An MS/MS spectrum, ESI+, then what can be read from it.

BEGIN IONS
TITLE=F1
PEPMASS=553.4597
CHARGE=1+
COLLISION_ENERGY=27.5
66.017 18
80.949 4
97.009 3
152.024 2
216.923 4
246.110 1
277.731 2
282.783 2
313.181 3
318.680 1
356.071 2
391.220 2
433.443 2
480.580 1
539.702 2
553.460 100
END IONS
The ion is C35H62NaO3+. Another ion of the same compound would help confirm this. RT = 29.7 min

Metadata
Sample origin: Homo sapiens
MS platform: Thermo Q Exactive Orbitrap
Preparation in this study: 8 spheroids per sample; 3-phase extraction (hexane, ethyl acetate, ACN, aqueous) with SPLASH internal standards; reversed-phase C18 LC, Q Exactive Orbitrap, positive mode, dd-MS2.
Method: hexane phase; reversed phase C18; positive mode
Extract: hexane phase
Material: Adipocyte spheroids
Treatment: adipogenic differentiation cocktail
Time: day 19
Strain: TERT-hWA
Project: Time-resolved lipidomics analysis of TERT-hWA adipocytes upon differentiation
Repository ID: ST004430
